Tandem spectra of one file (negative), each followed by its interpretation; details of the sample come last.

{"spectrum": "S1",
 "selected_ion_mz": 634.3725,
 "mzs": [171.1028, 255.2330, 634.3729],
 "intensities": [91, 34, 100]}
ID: C31H57NO10P-; most likely C31H58NO10P as [M-H]-. No structure assigned. Class: Glycerophospholipids. Estimated probability 0.99.
Candidates for C31H58NO10P [M-H]-, with the chance of each: 10% CCCCCCCCCCCCCCCC(=O)OCC(COP(=O)(O)OCCNC=O)OC(=O)CCCCCCCC=O (in silico); 90% not listed
Peak formulas, by exact mass: m/z 171.1028 C9H15O3-; m/z 255.2330 C16H31O2-; m/z 634.3729 C31H57NO10P- precursor

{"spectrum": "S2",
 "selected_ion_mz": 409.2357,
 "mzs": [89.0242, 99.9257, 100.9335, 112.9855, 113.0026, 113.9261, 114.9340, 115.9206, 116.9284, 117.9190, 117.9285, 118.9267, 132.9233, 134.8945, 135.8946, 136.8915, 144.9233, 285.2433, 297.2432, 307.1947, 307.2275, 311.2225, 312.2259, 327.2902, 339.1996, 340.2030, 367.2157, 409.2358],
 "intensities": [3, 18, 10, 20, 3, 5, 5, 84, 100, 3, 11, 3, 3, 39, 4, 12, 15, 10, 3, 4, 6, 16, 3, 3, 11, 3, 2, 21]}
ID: The ion is C19H38O7P-. This scan alone may not settle the call. Some main peaks are unassigned, so the spectrum may be mixed.

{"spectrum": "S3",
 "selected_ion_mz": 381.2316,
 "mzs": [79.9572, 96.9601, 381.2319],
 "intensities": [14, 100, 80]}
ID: [M-H]- of C18H38O6S; a weak lead is 2-(2-tetradecoxyethoxy)ethyl hydrogen sulfate, CCCCCCCCCCCCCCOCCOCCOS(=O)(=O)O or something close to it. Class: Organic sulfuric acids and derivatives. Estimated probability 0.60.
Candidates for C18H38O6S [M-H]-, with the chance of each: 60% 2-(2-tetradecoxyethoxy)ethyl hydrogen sulfate, CCCCCCCCCCCCCCOCCOCCOS(=O)(=O)O; 40% not listed
Peak formulas, by exact mass: m/z 96.9601 HO4S-; m/z 381.2319 C18H37O6S- precursor

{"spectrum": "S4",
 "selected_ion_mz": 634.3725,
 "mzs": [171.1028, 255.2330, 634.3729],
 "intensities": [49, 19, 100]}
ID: C31H57NO10P-; most likely C31H58NO10P as [M-H]-. No structure assigned. Class: Glycerophospholipids. Estimated probability 0.99.
Candidates for C31H58NO10P [M-H]-, with the chance of each: 10% CCCCCCCCCCCCCCCC(=O)OCC(COP(=O)(O)OCCNC=O)OC(=O)CCCCCCCC=O (in silico); 90% not listed
Peak formulas, by exact mass: m/z 171.1028 C9H15O3-; m/z 255.2330 C16H31O2-; m/z 634.3729 C31H57NO10P- precursor

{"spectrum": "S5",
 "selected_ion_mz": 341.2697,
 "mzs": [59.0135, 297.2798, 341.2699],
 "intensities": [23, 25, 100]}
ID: C20H37O4-; most likely C20H38O4 as [M-H]-. No structure assigned. Estimated probability 0.94.
Candidates for C20H38O4 [M-H]-, with the chance of each: 14% MEDICA 16, CC(C)(CCCCCCCCCCC(C)(C)CC(=O)O)CC(=O)O; 86% not listed
Peak formulas, by exact mass: m/z 59.0135 C2H3O2-; m/z 297.2798 C19H37O2-; m/z 341.2699 C20H37O4- precursor

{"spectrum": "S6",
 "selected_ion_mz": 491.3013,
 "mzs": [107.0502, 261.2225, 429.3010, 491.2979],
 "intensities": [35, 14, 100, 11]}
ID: Tentative composition C28H43O7-. Estimated probability 0.68.
Peak formulas, by exact mass: m/z 107.0502 C7H7O-; m/z 261.2225 C18H29O-; m/z 429.3010 C27H41O4-; m/z 491.2979 C28H43O7- precursor

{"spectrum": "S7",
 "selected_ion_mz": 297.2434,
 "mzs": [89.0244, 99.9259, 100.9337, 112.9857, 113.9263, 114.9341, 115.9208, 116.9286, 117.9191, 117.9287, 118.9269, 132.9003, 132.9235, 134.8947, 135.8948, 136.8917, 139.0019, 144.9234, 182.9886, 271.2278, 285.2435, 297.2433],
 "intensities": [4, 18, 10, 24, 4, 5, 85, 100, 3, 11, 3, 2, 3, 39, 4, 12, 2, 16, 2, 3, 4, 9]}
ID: Tentative composition C18H33O3-. Some main peaks are unassigned, so the spectrum may be mixed.

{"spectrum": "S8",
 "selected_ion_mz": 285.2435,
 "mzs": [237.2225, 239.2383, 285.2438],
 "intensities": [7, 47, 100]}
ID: The ion is C17H33O3-. Class: Fatty Acyls. Estimated probability 1.00.
Peak formulas, by exact mass: m/z 237.2225 C16H29O-; m/z 239.2383 C16H31O-; m/z 285.2438 C17H33O3- precursor

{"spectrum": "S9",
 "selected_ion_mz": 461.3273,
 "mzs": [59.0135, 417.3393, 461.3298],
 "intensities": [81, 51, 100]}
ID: Tentative composition C28H45O5-. Estimated probability 0.78.
Peak formulas, by exact mass: m/z 59.0135 C2H3O2-; m/z 461.3298 C28H45O5- precursor

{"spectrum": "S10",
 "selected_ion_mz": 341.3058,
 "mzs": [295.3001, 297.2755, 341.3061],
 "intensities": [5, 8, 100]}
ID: The ion is C21H41O3-.

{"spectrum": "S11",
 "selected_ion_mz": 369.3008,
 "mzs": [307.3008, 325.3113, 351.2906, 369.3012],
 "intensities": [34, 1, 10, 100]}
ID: [M-H]- of C22H42O4; probably Docosanedioate, O=C(O)CCCCCCCCCCCCCCCCCCCCC(=O)O or a near isomer. Class: Fatty Acyls. Estimated probability 0.75.
Candidates for C22H42O4 [M-H]-, with the chance of each: 75% Docosanedioate, O=C(O)CCCCCCCCCCCCCCCCCCCCC(=O)O; 25% not listed
Peak formulas, by exact mass: m/z 307.3008 C21H39O-; m/z 351.2906 C22H39O3-; m/z 369.3012 C22H41O4- precursor

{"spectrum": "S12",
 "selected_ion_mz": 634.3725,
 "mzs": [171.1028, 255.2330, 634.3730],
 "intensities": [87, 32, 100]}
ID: C31H57NO10P-; most likely C31H58NO10P as [M-H]-. No structure assigned. Class: Glycerophospholipids. Estimated probability 0.99.
Candidates for C31H58NO10P [M-H]-, with the chance of each: 10% CCCCCCCCCCCCCCCC(=O)OCC(COP(=O)(O)OCCNC=O)OC(=O)CCCCCCCC=O (in silico); 90% not listed
Peak formulas, by exact mass: m/z 171.1028 C9H15O3-; m/z 255.2330 C16H31O2-; m/z 634.3730 C31H57NO10P- precursor

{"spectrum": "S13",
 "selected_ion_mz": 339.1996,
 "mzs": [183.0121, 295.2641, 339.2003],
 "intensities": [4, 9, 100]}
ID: C19H31O3S-; most likely C19H32O3S as [M-H]-. No structure assigned.

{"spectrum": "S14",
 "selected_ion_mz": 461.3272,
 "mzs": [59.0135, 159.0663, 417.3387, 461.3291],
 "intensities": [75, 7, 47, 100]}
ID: Tentative composition C28H45O5-. Estimated probability 0.78.
Peak formulas, by exact mass: m/z 59.0135 C2H3O2-; m/z 159.0663 C7H11O4-; m/z 417.3387 C27H45O3-; m/z 461.3291 C28H45O5- precursor

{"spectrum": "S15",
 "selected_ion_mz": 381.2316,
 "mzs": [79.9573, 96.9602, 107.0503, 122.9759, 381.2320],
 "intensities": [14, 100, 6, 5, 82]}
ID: [M-H]- of C18H38O6S; a weak lead is 2-(2-tetradecoxyethoxy)ethyl hydrogen sulfate, CCCCCCCCCCCCCCOCCOCCOS(=O)(=O)O or something close to it. Class: Organic sulfuric acids and derivatives. Estimated probability 0.60.
Candidates for C18H38O6S [M-H]-, with the chance of each: 60% 2-(2-tetradecoxyethoxy)ethyl hydrogen sulfate, CCCCCCCCCCCCCCOCCOCCOS(=O)(=O)O; 40% not listed
Peak formulas, by exact mass: m/z 96.9602 HO4S-; m/z 107.0503 C7H7O-; m/z 122.9759 C2H3O4S-; m/z 381.2320 C18H37O6S- precursor

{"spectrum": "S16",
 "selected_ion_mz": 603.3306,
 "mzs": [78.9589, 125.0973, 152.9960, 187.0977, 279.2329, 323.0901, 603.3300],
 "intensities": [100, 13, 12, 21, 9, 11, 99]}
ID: Tentative composition C30H52O10P-.
Peak formulas, by exact mass: m/z 78.9589 O3P-; m/z 125.0973 C8H13O-; m/z 152.9960 C3H6O5P-; m/z 187.0977 C9H15O4-; m/z 279.2329 C18H31O2-; m/z 323.0901 C12H20O8P-; m/z 603.3300 C30H52O10P- precursor

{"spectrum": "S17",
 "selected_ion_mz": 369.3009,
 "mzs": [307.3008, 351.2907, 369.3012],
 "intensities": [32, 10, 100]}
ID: [M-H]- of C22H42O4; probably Docosanedioate, O=C(O)CCCCCCCCCCCCCCCCCCCCC(=O)O or a near isomer. Class: Fatty Acyls. Estimated probability 0.75.
Candidates for C22H42O4 [M-H]-, with the chance of each: 75% Docosanedioate, O=C(O)CCCCCCCCCCCCCCCCCCCCC(=O)O; 25% not listed
Peak formulas, by exact mass: m/z 307.3008 C21H39O-; m/z 351.2907 C22H39O3-; m/z 369.3012 C22H41O4- precursor

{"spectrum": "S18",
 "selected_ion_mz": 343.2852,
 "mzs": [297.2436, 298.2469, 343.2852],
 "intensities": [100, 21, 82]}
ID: C20H39O4-; most likely C20H40O4 as [M-H]-. No structure assigned. Estimated probability 0.87.
Peak formulas, by exact mass: m/z 297.2436 C18H33O3-; m/z 343.2852 C20H39O4- precursor

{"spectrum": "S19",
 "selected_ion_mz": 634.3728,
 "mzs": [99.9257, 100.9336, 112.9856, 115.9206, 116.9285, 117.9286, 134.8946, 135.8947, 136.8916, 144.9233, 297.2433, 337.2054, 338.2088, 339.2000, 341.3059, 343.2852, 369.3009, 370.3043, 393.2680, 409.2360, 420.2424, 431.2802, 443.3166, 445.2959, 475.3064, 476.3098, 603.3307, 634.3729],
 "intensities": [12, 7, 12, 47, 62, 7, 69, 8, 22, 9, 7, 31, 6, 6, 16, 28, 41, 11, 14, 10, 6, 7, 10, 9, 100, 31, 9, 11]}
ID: The ion is C31H57NO10P-. This scan alone may not settle the call.
